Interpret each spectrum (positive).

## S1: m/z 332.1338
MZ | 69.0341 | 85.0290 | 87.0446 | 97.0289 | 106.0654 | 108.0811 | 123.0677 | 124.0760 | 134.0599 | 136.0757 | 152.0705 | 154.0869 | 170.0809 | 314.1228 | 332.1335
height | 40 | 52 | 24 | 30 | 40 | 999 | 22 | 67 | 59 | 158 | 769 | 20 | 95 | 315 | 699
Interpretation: Tentatively Pyridoxine + O-Hex, Cc1ncc(COC2OC(CO)C(O)C(O)C2O)c(CO)c1O or a related isomer (C14H21NO8, [M+H]+). Class: Pyridines and derivatives. Confidence 0.68. RT 0.3 min.
Peaks:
  85.0290 C4H5O2+
  108.0811 C7H10N+
  124.0760 C7H10NO+
  134.0599 C8H8NO+
  136.0757 C8H10NO+
  152.0705 C8H10NO2+
  170.0809 C8H12NO3+
  314.1228 C14H20NO7+ (loss of H2O)
  332.1335 C14H22NO8+ (precursor)
Ranked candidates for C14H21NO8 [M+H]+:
  0.24 Pyridoxine + O-Hex, Cc1ncc(COC2OC(CO)C(O)C(O)C2O)c(CO)c1O
  0.06 Cc1ncc(COCC2OC(O)C(O)C(O)C2O)c(CO)c1O
  0.04 Cc1ncc(COC2(CO)OC(CO)C(O)C2O)c(CO)c1O
  0.66 something else

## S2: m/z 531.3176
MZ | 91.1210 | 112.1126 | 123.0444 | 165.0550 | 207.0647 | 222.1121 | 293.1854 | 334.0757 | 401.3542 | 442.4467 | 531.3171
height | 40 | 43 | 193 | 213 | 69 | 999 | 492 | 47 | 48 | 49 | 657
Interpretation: Likely Kukoamine A, O=C(CCc1ccc(O)c(O)c1)NCCCNCCCCNCCCNC(=O)CCc1ccc(O)c(O)c1 (C28H42N4O6, [M+H]+). Class: Phenols. Confidence 0.81. RT 1.2 min.
Peaks:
  112.1126 C7H14N+
  123.0444 C7H7O2+ (*Cc1ccc(O)c(O)c1)
  165.0550 C9H9O3+ (*C(=O)CCc1ccc(O)c(O)c1)
  207.0647 C11H11O4+
  222.1121 C12H16NO3+ (*CCCNC(=O)CCc1ccc(O)c(O)c1)
  293.1854 C16H25N2O3+ (*CCCCNCCCNC(=O)CCc1ccc(O)c(O)c1)
  531.3171 C28H43N4O6+ (precursor)
Ranked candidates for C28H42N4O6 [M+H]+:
  0.81 Kukoamine A, O=C(CCc1ccc(O)c(O)c1)NCCCNCCCCNCCCNC(=O)CCc1ccc(O)c(O)c1
  0.14 Kukoamine B, NCCCN(CCCCNCCCNC(=O)CCc1ccc(O)c(O)c1)C(=O)CCc1ccc(O)c(O)c1
  0.05 something else

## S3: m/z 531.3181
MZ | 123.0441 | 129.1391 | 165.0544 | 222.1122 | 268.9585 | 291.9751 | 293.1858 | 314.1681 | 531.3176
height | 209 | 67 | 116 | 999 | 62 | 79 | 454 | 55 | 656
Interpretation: Likely Kukoamine A, O=C(CCc1ccc(O)c(O)c1)NCCCNCCCCNCCCNC(=O)CCc1ccc(O)c(O)c1 (C28H42N4O6, [M+H]+). Class: Phenols. Confidence 0.81. RT 1.4 min.
Peaks:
  123.0441 C7H7O2+ (*Cc1ccc(O)c(O)c1)
  129.1391 C7H17N2+
  165.0544 C9H9O3+ (*C(=O)CCc1ccc(O)c(O)c1)
  222.1122 C12H16NO3+ (*CCCNC(=O)CCc1ccc(O)c(O)c1)
  293.1858 C16H25N2O3+ (*CCCCNCCCNC(=O)CCc1ccc(O)c(O)c1)
  531.3176 C28H43N4O6+ (precursor)
Ranked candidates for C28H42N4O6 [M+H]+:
  0.81 Kukoamine A, O=C(CCc1ccc(O)c(O)c1)NCCCNCCCCNCCCNC(=O)CCc1ccc(O)c(O)c1
  0.14 Kukoamine B, NCCCN(CCCCNCCCNC(=O)CCc1ccc(O)c(O)c1)C(=O)CCc1ccc(O)c(O)c1
  0.05 something else

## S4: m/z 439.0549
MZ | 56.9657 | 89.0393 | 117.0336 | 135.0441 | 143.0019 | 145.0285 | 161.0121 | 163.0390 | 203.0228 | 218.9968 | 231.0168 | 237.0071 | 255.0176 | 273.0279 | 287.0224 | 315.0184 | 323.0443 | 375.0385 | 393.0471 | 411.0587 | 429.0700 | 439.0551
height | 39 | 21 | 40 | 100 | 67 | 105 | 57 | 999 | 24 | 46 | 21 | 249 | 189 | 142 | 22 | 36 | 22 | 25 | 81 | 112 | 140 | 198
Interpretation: Probably not a sample metabolite as such: calcium adduct ion, CaC17H19O11+. Confidence 0.75. RT 0.7 min.

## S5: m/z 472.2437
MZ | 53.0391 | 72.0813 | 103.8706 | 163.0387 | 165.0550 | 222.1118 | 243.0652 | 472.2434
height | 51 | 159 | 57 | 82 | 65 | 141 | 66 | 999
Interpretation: Tentatively O=C(C=Cc1ccc(O)c(O)c1)NCCCCNCCCNC(=O)CCc1ccc(O)c(O)c1 or a related isomer (C25H33N3O6, [M+H]+). Confidence 0.50. RT 1.3 min.
Peaks:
  53.0391 C4H5+
  72.0813 C4H10N+
  163.0387 C9H7O3+
  165.0550 C9H9O3+
  243.0652 C14H11O4+
  472.2434 C25H34N3O6+ (precursor)
Ranked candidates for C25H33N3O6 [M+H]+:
  0.42 O=C(C=Cc1ccc(O)c(O)c1)NCCCCNCCCNC(=O)CCc1ccc(O)c(O)c1
  0.58 something else

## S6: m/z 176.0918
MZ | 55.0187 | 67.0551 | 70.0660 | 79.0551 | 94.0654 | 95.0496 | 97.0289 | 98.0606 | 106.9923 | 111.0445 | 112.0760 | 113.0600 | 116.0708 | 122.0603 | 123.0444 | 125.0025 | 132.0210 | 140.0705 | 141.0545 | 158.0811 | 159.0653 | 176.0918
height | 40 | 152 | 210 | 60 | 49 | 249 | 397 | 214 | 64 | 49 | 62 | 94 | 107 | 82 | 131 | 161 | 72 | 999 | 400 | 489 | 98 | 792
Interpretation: C7H14NO4+; most likely C7H13NO4 as [M+H]+. No structure assigned. Confidence 0.72. RT 0.5 min.
Peaks:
  55.0187 C3H3O+
  67.0551 C5H7+
  70.0660 C4H8N+
  79.0551 C6H7+ (loss of CH7NO4)
  94.0654 C6H8N+ (loss of CH6O4)
  95.0496 C6H7O+ (loss of CH7NO3)
  97.0289 C5H5O2+ (loss of C2H9NO2)
  98.0606 C5H8NO+ (loss of C2H6O3)
  111.0445 C6H7O2+ (loss of CH7NO2)
  112.0760 C6H10NO+ (loss of CH2O2 + H2O)
  113.0600 C6H9O2+ (loss of CH5NO2)
  116.0708 C5H10NO2+ (loss of C2H4O2)
  122.0603 C7H8NO+ (loss of 3 H2O)
  123.0444 C7H7O2+ (loss of 2 H2O + NH3)
  140.0705 C7H10NO2+ (loss of 2 H2O)
  141.0545 C7H9O3+ (loss of H2O + NH3)
  158.0811 C7H12NO3+ (loss of H2O)
  159.0653 C7H11O4+ (loss of NH3)
  176.0918 C7H14NO4+ (precursor)
Ranked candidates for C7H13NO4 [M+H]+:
  0.07 Calistegin B2, OC1C2CCC(O)(N2)C(O)C1O
  0.06 3,5-dihydroxy-7-iminoheptanoic acid, N=CCC(O)CC(O)CC(=O)O
  0.87 something else

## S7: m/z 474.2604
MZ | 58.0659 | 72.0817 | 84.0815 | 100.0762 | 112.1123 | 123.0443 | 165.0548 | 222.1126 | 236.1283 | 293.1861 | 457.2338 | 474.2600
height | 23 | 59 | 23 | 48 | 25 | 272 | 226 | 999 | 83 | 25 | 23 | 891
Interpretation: Likely Di-dihydrocaffeoyl spermidine, O=C(CCc1ccc(O)c(O)c1)NCCCCNCCCNC(=O)CCc1ccc(O)c(O)c1 (C25H35N3O6, [M+H]+). Class: Phenols. Confidence 0.82. RT 1.1 min.
Peaks:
  72.0817 C4H10N+
  100.0762 C5H10NO+
  123.0443 C7H7O2+ (*Cc1ccc(O)c(O)c1)
  165.0548 C9H9O3+ (*C(=O)CCc1ccc(O)c(O)c1)
  222.1126 C12H16NO3+ (*CCCNC(=O)CCc1ccc(O)c(O)c1)
  236.1283 C13H18NO3+ (*CCCCNC(=O)CCc1ccc(O)c(O)c1)
  474.2600 C25H36N3O6+ (precursor)
Ranked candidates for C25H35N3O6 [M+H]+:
  0.82 Di-dihydrocaffeoyl spermidine, O=C(CCc1ccc(O)c(O)c1)NCCCCNCCCNC(=O)CCc1ccc(O)c(O)c1
  0.06 NCCCCN(CCCNC(=O)CCc1ccc(O)c(O)c1)C(=O)CCc1ccc(O)c(O)c1
  0.03 NCCCNCCCCN(C(=O)CCc1ccc(O)c(O)c1)C(=O)CCc1ccc(O)c(O)c1
  0.03 NCCCN(CCCCNC(=O)CCc1ccc(O)c(O)c1)C(=O)CCc1ccc(O)c(O)c1
  0.06 something else

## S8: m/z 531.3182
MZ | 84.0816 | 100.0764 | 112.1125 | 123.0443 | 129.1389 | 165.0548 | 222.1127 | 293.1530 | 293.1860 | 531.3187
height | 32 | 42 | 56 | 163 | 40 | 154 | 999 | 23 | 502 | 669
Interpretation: Likely Kukoamine A, O=C(CCc1ccc(O)c(O)c1)NCCCNCCCCNCCCNC(=O)CCc1ccc(O)c(O)c1 (C28H42N4O6, [M+H]+). Class: Phenols. Confidence 0.82. RT 0.9 min.
Peaks:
  100.0764 C5H10NO+
  112.1125 C7H14N+
  123.0443 C7H7O2+ (*Cc1ccc(O)c(O)c1)
  165.0548 C9H9O3+ (*C(=O)CCc1ccc(O)c(O)c1)
  222.1127 C12H16NO3+ (*CCCNC(=O)CCc1ccc(O)c(O)c1)
  293.1860 C16H25N2O3+ (*CCCCNCCCNC(=O)CCc1ccc(O)c(O)c1)
  531.3187 C28H43N4O6+ (precursor)
Ranked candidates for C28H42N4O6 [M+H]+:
  0.82 Kukoamine A, O=C(CCc1ccc(O)c(O)c1)NCCCNCCCCNCCCNC(=O)CCc1ccc(O)c(O)c1
  0.14 Kukoamine B, NCCCN(CCCCNCCCNC(=O)CCc1ccc(O)c(O)c1)C(=O)CCc1ccc(O)c(O)c1
  0.04 something else

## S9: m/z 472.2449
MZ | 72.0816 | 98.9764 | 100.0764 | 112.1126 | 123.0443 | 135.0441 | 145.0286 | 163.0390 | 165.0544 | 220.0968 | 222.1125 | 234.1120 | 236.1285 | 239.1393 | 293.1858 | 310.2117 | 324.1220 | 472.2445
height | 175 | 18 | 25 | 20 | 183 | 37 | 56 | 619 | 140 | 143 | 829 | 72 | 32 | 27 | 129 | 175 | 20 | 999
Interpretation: Tentatively O=C(C=Cc1ccc(O)c(O)c1)NCCCCNCCCNC(=O)CCc1ccc(O)c(O)c1 (C25H33N3O6, [M+H]+). Class: Phenols. Confidence 0.57. RT 1.1 min.
Peaks:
  72.0816 C4H10N+
  123.0443 C7H7O2+
  135.0441 C8H7O2+
  145.0286 C9H5O2+
  163.0390 C9H7O3+
  165.0544 C9H9O3+
  220.0968 C12H14NO3+
  222.1125 C12H16NO3+
  234.1120 C13H16NO3+
  293.1858 C16H25N2O3+
  310.2117 C16H28N3O3+
  472.2445 C25H34N3O6+ (precursor)
Ranked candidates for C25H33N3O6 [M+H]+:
  0.57 O=C(C=Cc1ccc(O)c(O)c1)NCCCCNCCCNC(=O)CCc1ccc(O)c(O)c1
  0.43 something else

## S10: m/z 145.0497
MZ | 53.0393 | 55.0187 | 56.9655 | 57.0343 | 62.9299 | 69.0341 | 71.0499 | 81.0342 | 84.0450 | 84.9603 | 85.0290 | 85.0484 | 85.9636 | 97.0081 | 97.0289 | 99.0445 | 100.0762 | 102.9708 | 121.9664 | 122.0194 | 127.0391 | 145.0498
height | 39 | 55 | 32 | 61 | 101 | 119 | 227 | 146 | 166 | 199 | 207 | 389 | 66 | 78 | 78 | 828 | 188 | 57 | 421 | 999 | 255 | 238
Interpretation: Composition C6H9O4+; not identified further. RT 0.6 min.

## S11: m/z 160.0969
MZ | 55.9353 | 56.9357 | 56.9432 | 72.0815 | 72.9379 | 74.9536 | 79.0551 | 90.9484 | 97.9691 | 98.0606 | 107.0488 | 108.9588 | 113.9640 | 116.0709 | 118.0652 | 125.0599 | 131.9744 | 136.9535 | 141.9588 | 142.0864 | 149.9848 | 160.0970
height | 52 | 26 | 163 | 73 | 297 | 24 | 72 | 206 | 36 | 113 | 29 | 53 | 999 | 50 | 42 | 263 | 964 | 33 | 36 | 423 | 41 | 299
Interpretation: Best ion formula, uncertain: C7H14NO3+. Some main peaks are unassigned, so the spectrum may be mixed. RT 0.6 min.

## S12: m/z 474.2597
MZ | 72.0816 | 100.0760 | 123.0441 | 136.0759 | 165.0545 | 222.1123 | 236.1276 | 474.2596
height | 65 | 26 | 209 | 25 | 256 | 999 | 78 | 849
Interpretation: Likely Di-dihydrocaffeoyl spermidine, O=C(CCc1ccc(O)c(O)c1)NCCCCNCCCNC(=O)CCc1ccc(O)c(O)c1 (C25H35N3O6, [M+H]+). Confidence 0.82. RT 1.4 min.
Peaks:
  72.0816 C4H10N+
  123.0441 C7H7O2+ (*Cc1ccc(O)c(O)c1)
  165.0545 C9H9O3+ (*C(=O)CCc1ccc(O)c(O)c1)
  222.1123 C12H16NO3+ (*CCCNC(=O)CCc1ccc(O)c(O)c1)
  236.1276 C13H18NO3+ (*CCCCNC(=O)CCc1ccc(O)c(O)c1)
  474.2596 C25H36N3O6+ (precursor)
Ranked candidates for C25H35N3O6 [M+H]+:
  0.82 Di-dihydrocaffeoyl spermidine, O=C(CCc1ccc(O)c(O)c1)NCCCCNCCCNC(=O)CCc1ccc(O)c(O)c1
  0.06 NCCCCN(CCCNC(=O)CCc1ccc(O)c(O)c1)C(=O)CCc1ccc(O)c(O)c1
  0.03 NCCCNCCCCN(C(=O)CCc1ccc(O)c(O)c1)C(=O)CCc1ccc(O)c(O)c1
  0.03 NCCCN(CCCCNC(=O)CCc1ccc(O)c(O)c1)C(=O)CCc1ccc(O)c(O)c1
  0.06 something else

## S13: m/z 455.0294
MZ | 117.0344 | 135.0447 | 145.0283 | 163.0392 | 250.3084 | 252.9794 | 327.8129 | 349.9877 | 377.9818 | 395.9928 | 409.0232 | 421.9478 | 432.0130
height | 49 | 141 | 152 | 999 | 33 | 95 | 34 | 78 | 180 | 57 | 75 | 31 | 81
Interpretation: Candidate ion formulas, none certain: C19H11N4O8S+, score 0.10. RT 1.0 min.

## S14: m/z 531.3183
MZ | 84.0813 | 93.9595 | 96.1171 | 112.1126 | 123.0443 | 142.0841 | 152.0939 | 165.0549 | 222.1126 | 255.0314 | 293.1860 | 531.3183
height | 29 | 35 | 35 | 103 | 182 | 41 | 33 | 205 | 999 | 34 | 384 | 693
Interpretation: Likely Kukoamine A, O=C(CCc1ccc(O)c(O)c1)NCCCNCCCCNCCCNC(=O)CCc1ccc(O)c(O)c1 (C28H42N4O6, [M+H]+). Class: Phenols. Confidence 0.82. RT 1.1 min.
Peaks:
  112.1126 C7H14N+
  123.0443 C7H7O2+ (*Cc1ccc(O)c(O)c1)
  165.0549 C9H9O3+ (*C(=O)CCc1ccc(O)c(O)c1)
  222.1126 C12H16NO3+ (*CCCNC(=O)CCc1ccc(O)c(O)c1)
  293.1860 C16H25N2O3+ (*CCCCNCCCNC(=O)CCc1ccc(O)c(O)c1)
  531.3183 C28H43N4O6+ (precursor)
Ranked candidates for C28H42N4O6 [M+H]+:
  0.82 Kukoamine A, O=C(CCc1ccc(O)c(O)c1)NCCCNCCCCNCCCNC(=O)CCc1ccc(O)c(O)c1
  0.14 Kukoamine B, NCCCN(CCCCNCCCNC(=O)CCc1ccc(O)c(O)c1)C(=O)CCc1ccc(O)c(O)c1
  0.04 something else

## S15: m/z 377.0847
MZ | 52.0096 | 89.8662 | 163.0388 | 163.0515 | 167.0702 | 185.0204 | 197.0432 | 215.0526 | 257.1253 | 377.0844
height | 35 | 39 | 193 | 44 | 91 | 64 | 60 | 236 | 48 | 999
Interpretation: Likely Chlorogenic Acid, O=C(C=Cc1ccc(O)c(O)c1)OC1CC(O)(C(=O)O)CC(O)C1O (C16H18O9, [M+Na]+). Confidence 0.71. RT 0.8 min.
Peaks:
  163.0388 C9H7O3+ caffeoyl acylium
  167.0702 C9H11O3+
  185.0204 C9H6NaO3+
  197.0432 C7H10NaO5+
  215.0526 C7H12NaO6+
  377.0844 C16H18NaO9+ (precursor)
Ranked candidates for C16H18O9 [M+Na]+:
  0.71 Chlorogenic Acid, O=C(C=Cc1ccc(O)c(O)c1)OC1CC(O)(C(=O)O)CC(O)C1O
  0.05 Cryptochlorogenic acid, O=C(C=Cc1ccc(O)c(O)c1)OC1C(O)CC(O)(C(=O)O)CC1O
  0.03 1-Caffeoylquinic acid, O=C(C=Cc1ccc(O)c(O)c1)OC1(C(=O)O)CC(O)C(O)C(O)C1
  0.21 something else

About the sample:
Species: Solanum tuberosum
Mass spectrometer: Orbitrap
Sample: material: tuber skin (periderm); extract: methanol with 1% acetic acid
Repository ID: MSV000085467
